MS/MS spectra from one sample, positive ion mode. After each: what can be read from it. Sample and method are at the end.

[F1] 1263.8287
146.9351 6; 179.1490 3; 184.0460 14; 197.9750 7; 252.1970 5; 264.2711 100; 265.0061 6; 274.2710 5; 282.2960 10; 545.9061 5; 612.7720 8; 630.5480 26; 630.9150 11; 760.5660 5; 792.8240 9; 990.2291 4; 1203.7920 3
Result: Tentative composition C65H119N2O21+. Eluted at 1665 s.

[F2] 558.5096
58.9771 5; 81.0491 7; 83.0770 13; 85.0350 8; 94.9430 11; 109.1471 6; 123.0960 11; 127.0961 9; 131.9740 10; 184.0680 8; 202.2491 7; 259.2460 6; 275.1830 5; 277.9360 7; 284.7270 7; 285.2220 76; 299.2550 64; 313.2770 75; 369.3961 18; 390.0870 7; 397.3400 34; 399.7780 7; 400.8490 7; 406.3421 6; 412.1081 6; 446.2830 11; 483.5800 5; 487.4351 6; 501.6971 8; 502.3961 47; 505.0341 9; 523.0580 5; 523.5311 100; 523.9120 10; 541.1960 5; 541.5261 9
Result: Tentative composition C33H68NO5+. Some main peaks are unassigned, so the spectrum may be mixed. Eluted at 1666 s.

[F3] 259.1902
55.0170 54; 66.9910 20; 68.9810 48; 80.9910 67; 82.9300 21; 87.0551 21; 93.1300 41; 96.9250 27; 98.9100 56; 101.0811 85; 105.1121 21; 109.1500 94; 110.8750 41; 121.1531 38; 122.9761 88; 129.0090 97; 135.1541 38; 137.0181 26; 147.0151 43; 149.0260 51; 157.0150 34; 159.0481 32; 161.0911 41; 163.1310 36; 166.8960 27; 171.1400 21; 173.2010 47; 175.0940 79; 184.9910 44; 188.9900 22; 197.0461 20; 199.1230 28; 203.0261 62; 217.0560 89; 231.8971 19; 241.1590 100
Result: Tentative composition C14H27O4+. Some main peaks are unassigned, so the spectrum may be mixed. Eluted at 1665 s.

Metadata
Sample origin: Homo sapiens
MS platform: Orbitrap Eclipse
Material: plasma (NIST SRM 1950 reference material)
Method: MS/MS in quadrupole linear ion trap
Dataset: Maximizing MS/MS Acquisition for Lipidomics Using Capillary Separation and Orbitrap Tribrid Mass Spectrometer
